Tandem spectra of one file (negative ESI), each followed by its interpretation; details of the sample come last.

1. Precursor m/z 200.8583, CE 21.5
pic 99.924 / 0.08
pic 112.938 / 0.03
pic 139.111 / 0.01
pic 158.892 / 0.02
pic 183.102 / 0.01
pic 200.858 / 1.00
Reads as inorganic or metal-containing ion. Confidence 0.80. tR 13.1 min.

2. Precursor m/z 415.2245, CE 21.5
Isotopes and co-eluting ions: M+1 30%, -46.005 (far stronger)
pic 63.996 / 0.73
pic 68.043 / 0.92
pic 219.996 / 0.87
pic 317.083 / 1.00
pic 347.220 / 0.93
Tentative composition C23H31N2O5-. Another ion of the same compound would help confirm this. Some main peaks are unassigned, so the spectrum may be mixed. tR 13.1 min.

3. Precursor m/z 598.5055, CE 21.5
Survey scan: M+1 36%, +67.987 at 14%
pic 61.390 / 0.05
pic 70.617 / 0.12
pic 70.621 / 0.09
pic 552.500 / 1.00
Composition C35H68NO6-; not identified further. Confidence 0.99. tR 13.1 min.

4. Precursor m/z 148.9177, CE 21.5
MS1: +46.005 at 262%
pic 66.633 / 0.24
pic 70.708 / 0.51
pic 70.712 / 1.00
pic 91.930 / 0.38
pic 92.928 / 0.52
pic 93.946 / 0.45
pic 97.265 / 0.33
Reads as inorganic or metal-containing ion. A better scan would help confirm this. Confidence 0.78. tR 13.1 min.

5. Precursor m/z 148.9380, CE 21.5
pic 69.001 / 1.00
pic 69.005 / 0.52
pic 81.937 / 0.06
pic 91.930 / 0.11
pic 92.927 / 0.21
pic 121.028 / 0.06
Reads as inorganic or metal-containing ion. A better scan would help confirm this. Confidence 0.78. The spectrum may be mixed. tR 13.1 min.

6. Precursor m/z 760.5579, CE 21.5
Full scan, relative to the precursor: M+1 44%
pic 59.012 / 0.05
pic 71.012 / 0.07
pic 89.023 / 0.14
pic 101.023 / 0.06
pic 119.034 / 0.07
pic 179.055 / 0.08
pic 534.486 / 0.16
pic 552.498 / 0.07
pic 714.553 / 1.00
Composition C41H78NO11-; not identified further. A better scan would help confirm this. Confidence 0.90. tR 13.2 min.

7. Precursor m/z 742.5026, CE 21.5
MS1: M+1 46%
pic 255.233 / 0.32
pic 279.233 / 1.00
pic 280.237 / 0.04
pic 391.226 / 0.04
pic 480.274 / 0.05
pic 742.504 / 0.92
Main product ions: 480.274 C22H43NO8P-, 391.226 C19H36O6P-, 279.233 C18H31O2-, 255.233 C16H31O2-. Ion C40H73NO9P-, likely [M-H]- of C40H74NO9P; structure open. Confidence 0.83. tR 13.2 min.
Ranked candidates for C40H74NO9P [M-H]-: CCCCCC=CCC=CCCCCCCCC(=O)OC(COC(=O)CCCCCCCCCCCCCCC)COP(=O)(O)OCCNC=O (in silico): 0.16 | other: 0.84

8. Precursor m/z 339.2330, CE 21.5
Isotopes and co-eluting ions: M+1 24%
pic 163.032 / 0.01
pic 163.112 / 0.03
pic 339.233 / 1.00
Composition C23H31O2-; not identified further. A better scan would help confirm this. tR 13.2 min.

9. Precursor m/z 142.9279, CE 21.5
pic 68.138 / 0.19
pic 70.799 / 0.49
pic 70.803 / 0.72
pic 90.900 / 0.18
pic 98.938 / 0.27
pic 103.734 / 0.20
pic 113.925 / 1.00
Reads as inorganic or metal-containing ion. A better scan would help confirm this. Confidence 0.78. tR 13.2 min.

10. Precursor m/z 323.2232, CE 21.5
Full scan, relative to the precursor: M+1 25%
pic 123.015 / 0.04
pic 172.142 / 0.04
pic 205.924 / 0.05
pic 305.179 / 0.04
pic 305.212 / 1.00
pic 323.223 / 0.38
Ion C19H31O4-, likely [M-H]- of C19H32O4; structure open. Confidence 0.88. tR 13.2 min.

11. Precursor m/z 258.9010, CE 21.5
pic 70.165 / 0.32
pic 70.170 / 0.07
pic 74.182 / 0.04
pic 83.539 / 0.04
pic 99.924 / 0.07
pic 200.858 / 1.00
Reads as inorganic or metal-containing ion. A better scan would help confirm this. Confidence 0.78. tR 13.2 min.

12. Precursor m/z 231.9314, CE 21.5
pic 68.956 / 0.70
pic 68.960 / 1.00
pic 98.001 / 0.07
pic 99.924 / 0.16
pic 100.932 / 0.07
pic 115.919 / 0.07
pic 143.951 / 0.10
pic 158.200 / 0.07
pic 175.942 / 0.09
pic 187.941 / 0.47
Reads as inorganic or metal-containing ion. Confidence 0.80. The spectrum may be mixed. tR 13.2 min.

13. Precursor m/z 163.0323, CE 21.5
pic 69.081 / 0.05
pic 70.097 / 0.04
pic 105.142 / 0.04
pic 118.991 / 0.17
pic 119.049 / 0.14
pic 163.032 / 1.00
Tentative composition C9H8OP-. Possibly formed in the source. The spectrum may be mixed. tR 13.3 min.

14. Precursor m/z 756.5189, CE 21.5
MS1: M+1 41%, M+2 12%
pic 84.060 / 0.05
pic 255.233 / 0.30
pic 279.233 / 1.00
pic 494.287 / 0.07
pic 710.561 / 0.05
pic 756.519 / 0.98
Peaks explained: 494.287 C23H45NO8P-, 279.233 C18H31O2-, 255.233 C16H31O2-. Ion C41H75NO9P-, likely [M-H]- of C41H76NO9P; structure open. Likely class: Glycerophospholipids. Confidence 0.82. tR 13.3 min.
Ranked candidates for C41H76NO9P [M-H]-: CCCCCC=CCC=CCCCCCCCC(=O)OC(COC(=O)CCCCCCCCCCCCCCC)COP(=O)(O)OCCNC(C)=O (in silico): 0.05 | CCCCCCC=CC=CCCCCCCCC(=O)OCC(COP(=O)(O)OCCNC(=O)CCCCCCCCCCCCCCC)OC(C)=O: 0.04 | CCCCCC=CCC=CCCCCCCCC(=O)OCC(COP(=O)(O)OCCNC(C)=O)OC(=O)CCCCCCCCCCCCCCC (in silico): 0.03 | CCCCCC=CCC=CCCCCCCCC(=O)OC(COC(C)=O)COP(=O)(O)OCCNC(=O)CCCCCCCCCCCCCCC: 0.03 | other: 0.85

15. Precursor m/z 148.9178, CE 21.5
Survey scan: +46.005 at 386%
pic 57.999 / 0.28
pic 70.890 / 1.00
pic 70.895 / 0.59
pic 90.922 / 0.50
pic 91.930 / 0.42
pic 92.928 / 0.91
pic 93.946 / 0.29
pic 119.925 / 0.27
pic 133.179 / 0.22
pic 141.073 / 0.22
Reads as inorganic or metal-containing ion. Confidence 0.80. tR 13.3 min.

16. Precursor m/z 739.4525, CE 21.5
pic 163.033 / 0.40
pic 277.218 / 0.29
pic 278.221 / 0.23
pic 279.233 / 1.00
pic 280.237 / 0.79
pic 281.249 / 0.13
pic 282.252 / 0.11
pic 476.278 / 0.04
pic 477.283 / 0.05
Tentative composition C38H69NaO10P-. Another ion of the same compound would help confirm this. Confidence 0.71. The spectrum may be mixed. tR 13.3 min.

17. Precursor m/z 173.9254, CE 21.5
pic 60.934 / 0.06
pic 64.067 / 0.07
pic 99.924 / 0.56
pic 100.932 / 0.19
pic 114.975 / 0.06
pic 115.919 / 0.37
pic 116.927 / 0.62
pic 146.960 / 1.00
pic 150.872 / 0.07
Reads as inorganic or metal-containing ion. Confidence 0.80. tR 13.3 min.

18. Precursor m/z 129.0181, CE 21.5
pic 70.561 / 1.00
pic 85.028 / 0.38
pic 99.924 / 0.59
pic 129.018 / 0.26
Reads as inorganic or metal-containing ion. A better scan would help confirm this. Confidence 0.78. The spectrum may be mixed. tR 13.3 min.

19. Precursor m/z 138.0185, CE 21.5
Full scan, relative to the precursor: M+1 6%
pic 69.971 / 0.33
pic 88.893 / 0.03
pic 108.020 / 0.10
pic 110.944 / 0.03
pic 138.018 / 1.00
Reads as inorganic or metal-containing ion. Confidence 0.65. tR 13.4 min.

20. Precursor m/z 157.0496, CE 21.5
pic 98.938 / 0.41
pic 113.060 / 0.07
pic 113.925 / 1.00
Reads as inorganic or metal-containing ion. Confidence 0.80. The spectrum may be mixed. tR 13.4 min.

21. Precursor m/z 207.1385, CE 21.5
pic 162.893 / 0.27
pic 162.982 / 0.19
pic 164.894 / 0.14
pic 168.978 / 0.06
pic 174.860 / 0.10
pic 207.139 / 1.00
Reads as inorganic or metal-containing ion. Confidence 0.80. The spectrum may be mixed. tR 13.4 min.

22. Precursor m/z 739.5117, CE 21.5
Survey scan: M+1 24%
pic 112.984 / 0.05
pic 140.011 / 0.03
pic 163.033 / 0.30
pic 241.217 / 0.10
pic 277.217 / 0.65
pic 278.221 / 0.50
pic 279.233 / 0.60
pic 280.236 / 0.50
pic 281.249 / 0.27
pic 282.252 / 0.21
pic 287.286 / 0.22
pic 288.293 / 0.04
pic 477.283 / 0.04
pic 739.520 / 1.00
[M-H]- of PE 36:4, C41H74NO8P. What was isolated is the M+1 isotope of that ion. Confidence 0.92. tR 13.4 min.

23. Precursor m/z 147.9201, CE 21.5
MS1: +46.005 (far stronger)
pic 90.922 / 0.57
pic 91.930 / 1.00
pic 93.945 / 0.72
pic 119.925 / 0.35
Reads as inorganic or metal-containing ion. Confidence 0.80. tR 13.5 min.

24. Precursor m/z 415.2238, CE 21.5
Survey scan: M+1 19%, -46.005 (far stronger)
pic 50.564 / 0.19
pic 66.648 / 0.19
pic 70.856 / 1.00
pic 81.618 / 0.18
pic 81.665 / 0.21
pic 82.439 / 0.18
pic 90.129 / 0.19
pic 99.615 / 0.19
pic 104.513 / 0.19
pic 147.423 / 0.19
Tentative composition C23H31N2O5-. A better scan would help confirm this. Some main peaks are unassigned, so the spectrum may be mixed. tR 13.5 min.

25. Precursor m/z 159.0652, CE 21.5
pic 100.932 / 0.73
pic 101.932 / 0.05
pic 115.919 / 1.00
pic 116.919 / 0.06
Reads as inorganic or metal-containing ion. Confidence 0.80. The spectrum may be mixed. tR 13.5 min.

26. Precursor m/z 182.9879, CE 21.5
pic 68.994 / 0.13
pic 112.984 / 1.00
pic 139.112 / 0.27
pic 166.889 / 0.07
Reads as inorganic or metal-containing ion. Confidence 0.80. The spectrum may be mixed. tR 13.5 min.

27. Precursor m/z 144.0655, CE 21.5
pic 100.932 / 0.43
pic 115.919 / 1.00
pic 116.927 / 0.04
Reads as inorganic or metal-containing ion. Confidence 0.80. tR 13.5 min.

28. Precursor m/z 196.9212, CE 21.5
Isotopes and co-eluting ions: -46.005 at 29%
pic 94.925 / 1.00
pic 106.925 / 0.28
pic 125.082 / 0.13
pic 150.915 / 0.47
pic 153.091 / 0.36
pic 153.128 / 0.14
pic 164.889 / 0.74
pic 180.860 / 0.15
Reads as inorganic or metal-containing ion. Confidence 0.80. tR 13.5 min.

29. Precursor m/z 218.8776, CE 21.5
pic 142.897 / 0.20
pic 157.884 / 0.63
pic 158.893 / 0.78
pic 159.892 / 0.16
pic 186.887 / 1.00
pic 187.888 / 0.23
Reads as inorganic or metal-containing ion. Confidence 0.80. The spectrum may be mixed. tR 13.5 min.

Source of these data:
Source: Solanum lycopersicum
Instrument: Thermo Q Exactive Plus Orbitrap
Extract: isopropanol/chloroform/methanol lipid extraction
Strain: Moneymaker
Treatment: control (no waterlogging)
Method: C30 reversed phase, negative mode
Material: roots
Sample: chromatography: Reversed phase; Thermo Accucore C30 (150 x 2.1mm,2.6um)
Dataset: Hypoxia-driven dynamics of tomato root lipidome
